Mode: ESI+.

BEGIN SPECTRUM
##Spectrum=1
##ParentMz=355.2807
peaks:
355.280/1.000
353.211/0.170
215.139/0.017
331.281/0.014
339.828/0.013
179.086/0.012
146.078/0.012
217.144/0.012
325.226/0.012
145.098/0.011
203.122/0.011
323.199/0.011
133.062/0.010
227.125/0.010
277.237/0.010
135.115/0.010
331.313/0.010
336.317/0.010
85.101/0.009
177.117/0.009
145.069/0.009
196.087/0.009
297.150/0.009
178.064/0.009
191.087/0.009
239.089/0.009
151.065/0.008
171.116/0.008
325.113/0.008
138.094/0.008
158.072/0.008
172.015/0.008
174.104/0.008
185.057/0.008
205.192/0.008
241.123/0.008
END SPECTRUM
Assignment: Best ion formula, uncertain: C19H40NaO4+. This ion alone may not settle the call. It comes off at 551 s.

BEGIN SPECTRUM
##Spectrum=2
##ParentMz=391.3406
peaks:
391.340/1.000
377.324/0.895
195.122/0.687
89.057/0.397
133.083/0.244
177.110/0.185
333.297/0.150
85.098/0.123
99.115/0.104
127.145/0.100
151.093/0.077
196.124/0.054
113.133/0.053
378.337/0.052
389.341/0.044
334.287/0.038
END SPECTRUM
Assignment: [M+H]+ of C22H46O5; a weak lead is 2-[2-[2-(2-tetradecoxyethoxy)ethoxy]ethoxy]ethanol, CCCCCCCCCCCCCCOCCOCCOCCOCCO or something close to it. Class: Organooxygen compounds. It comes off at 553 s.
Structure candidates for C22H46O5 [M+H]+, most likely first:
2-[2-[2-(2-tetradecoxyethoxy)ethoxy]ethoxy]ethanol, CCCCCCCCCCCCCCOCCOCCOCCOCCO: 61%
none of these: 39%
Peak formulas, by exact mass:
391.340 C22H47O5+ (precursor)
377.324 C21H45O5+ (CH2 lost)
333.297 C19H41O4+ (C3H6O lost)
195.122 C8H19O5+

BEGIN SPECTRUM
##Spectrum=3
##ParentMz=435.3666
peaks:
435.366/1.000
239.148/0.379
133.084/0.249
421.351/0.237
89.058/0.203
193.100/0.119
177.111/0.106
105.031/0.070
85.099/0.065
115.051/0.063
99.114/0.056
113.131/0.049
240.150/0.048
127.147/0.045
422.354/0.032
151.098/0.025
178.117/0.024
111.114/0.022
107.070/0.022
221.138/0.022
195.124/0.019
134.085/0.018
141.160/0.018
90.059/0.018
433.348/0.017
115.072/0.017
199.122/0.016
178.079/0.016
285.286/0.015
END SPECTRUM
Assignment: C24H51O6+; most likely C24H50O6 as [M+H]+. No structure assigned. This scan alone may not settle the call. It comes off at 557 s.
Structure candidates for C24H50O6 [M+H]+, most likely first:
CCCCCCCCCCCCCCOCCOCCOCCOCCOCCO: 34%
CCCCCCCOCCOCCOCCOCCOCCOCCCCCCC: 11%
CCCCCCCCOCCOCCOCCOCCOCCOCCCCCC: 3%
none of these: 52%
Peak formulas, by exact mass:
435.366 C24H51O6+ (precursor)
421.351 C23H49O6+ (CH2 lost)
239.148 C10H23O6+
127.147 C9H19+
113.131 C8H17+
107.070 C4H11O3+

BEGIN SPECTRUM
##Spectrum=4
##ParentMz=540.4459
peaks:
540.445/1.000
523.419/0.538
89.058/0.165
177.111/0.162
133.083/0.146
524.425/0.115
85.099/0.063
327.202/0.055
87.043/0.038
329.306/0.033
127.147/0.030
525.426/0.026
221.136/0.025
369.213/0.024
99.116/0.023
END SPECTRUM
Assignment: Best ion formula, uncertain: C28H62NO8+. This ion alone may not settle the call. It comes off at 557 s.
Peak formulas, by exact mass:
540.445 C28H62NO8+ (precursor)
523.419 C28H59O8+ (NH3 lost)
127.147 C9H19+
99.116 C7H15+
87.043 C4H7O2+

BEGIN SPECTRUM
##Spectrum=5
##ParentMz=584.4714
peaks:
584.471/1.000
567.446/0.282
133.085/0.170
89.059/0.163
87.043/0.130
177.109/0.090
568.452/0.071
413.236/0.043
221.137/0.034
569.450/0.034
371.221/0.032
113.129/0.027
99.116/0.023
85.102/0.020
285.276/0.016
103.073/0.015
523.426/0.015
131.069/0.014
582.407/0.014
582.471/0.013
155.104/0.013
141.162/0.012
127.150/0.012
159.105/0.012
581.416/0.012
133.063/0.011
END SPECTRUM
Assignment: Best ion formula, uncertain: C30H66NO9+. This spectrum alone may not be enough to confirm it. It comes off at 558 s.

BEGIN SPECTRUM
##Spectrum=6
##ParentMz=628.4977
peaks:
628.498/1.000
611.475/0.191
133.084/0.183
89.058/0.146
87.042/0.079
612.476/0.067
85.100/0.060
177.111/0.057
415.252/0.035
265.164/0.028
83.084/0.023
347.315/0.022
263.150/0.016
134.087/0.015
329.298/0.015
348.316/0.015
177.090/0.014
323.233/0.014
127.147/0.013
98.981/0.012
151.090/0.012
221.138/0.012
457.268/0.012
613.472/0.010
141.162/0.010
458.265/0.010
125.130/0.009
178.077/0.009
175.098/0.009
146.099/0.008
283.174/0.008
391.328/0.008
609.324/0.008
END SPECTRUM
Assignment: The ion is C32H70NO10+. This scan alone may not settle the call. It comes off at 558 s.

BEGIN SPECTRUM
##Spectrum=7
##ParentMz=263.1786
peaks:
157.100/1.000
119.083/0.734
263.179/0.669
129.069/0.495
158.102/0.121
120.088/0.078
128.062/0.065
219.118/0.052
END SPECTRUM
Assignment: Small ions: 157.100 C12H13+, 129.069 C10H9+. It comes off at 560 s.

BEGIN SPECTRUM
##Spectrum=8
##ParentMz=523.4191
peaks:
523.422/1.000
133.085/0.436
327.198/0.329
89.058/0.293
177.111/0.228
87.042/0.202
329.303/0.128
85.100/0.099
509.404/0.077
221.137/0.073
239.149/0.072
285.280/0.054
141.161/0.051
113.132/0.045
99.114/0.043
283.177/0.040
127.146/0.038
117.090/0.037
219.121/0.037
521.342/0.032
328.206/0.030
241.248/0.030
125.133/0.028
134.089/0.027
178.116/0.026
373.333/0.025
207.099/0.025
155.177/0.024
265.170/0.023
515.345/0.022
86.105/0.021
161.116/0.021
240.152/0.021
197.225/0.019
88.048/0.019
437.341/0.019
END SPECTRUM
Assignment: Small ions: 113.132 C8H17+, 85.100 C6H13+. It comes off at 561 s.

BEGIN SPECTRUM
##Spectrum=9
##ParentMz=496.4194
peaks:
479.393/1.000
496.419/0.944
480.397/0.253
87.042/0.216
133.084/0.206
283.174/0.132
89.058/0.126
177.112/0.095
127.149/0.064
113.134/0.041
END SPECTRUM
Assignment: Best ion formula, uncertain: C26H58NO7+. This spectrum alone may not be enough to confirm it. It comes off at 561 s.
Structure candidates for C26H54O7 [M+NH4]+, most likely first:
3,6,9,12,15,18-Hexaoxadotriacontan-1-ol, CCCCCCCCCCCCCCOCCOCCOCCOCCOCCOCCO: 20%
none of these: 80%
Peak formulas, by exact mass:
496.419 C26H58NO7+ (precursor)
479.393 C26H55O7+ (NH3 lost)
283.174 C12H27O7+

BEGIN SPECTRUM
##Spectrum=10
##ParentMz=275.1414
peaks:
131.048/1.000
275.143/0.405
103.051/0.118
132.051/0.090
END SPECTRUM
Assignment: Ranked ion formulas (unconfirmed): C20H19O+ (score 0.09, explains 23%). It comes off at 561 s.

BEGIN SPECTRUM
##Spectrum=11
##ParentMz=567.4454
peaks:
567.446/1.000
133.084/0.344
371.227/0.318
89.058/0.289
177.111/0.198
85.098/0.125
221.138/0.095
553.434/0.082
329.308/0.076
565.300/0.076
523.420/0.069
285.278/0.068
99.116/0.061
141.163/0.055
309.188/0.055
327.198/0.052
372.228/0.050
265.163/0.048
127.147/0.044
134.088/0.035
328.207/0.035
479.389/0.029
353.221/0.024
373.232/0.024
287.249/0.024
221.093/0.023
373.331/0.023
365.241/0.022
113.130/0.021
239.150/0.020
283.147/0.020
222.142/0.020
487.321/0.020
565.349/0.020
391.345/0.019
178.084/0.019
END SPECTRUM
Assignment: Best ion formula, uncertain: C30H63O9+. This scan alone may not settle the call. It comes off at 562 s.

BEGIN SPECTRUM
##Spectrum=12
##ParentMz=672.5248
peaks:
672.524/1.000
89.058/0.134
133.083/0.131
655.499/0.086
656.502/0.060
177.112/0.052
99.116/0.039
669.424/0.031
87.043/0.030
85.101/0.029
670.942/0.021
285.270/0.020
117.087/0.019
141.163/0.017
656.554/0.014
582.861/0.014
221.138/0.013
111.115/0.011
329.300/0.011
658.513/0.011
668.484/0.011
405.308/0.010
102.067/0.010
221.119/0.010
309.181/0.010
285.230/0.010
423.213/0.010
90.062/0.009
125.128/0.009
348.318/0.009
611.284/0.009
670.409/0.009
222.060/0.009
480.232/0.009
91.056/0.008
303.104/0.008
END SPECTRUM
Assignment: Best ion formula, uncertain: C34H74NO11+. This spectrum alone may not be enough to confirm it. It comes off at 563 s.

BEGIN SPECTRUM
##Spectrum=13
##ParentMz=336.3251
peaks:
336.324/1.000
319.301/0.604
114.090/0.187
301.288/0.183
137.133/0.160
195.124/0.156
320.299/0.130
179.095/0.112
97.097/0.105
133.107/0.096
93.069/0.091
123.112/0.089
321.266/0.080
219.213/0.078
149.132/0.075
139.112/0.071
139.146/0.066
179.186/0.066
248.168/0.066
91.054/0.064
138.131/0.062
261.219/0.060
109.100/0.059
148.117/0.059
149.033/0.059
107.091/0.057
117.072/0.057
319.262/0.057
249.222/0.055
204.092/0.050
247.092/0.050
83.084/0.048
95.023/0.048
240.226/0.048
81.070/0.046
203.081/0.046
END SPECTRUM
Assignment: Best ion formula, uncertain: C22H42NO+. It comes off at 566 s.

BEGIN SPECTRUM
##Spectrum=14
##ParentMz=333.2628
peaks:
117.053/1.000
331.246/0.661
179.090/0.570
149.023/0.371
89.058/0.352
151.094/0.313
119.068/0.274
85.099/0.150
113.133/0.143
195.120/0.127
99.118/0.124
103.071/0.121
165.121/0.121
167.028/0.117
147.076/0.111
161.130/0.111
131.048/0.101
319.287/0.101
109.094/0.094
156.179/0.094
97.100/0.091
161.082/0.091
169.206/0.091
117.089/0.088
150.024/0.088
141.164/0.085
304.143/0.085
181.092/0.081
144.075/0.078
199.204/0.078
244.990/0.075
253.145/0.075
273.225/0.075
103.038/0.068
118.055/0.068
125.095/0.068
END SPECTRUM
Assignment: Best ion formula, uncertain: C18H37O5+. It comes off at 568 s.

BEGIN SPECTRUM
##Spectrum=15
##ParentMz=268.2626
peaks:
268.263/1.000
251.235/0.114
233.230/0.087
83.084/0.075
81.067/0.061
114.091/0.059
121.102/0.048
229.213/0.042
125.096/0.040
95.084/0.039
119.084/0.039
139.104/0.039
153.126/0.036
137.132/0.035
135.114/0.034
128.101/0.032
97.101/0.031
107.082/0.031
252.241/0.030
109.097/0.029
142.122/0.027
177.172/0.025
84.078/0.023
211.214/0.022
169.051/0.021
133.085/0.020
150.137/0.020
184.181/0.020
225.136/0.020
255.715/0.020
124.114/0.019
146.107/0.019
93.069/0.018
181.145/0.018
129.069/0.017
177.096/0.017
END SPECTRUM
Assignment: Best ion formula, uncertain: C17H34NO+. It comes off at 568 s.

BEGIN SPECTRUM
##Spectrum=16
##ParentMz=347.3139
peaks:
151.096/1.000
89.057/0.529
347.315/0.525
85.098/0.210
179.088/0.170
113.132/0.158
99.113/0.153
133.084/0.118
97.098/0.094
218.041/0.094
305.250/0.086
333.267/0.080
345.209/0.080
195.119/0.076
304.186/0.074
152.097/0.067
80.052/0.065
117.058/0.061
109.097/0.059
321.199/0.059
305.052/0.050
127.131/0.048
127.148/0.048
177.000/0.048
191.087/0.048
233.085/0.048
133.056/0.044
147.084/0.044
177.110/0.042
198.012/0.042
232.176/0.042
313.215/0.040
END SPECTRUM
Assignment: C20H43O4+; most likely C20H42O4 as [M+H]+. No structure assigned. It comes off at 569 s.

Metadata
Source given for the study: Sediment community
Acquired on: maXis
This injection: extract: ethyl acetate; material: sediment extract; method: maXis
Project: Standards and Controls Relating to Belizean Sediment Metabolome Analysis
Keywords: Sediment metabolome
Accession: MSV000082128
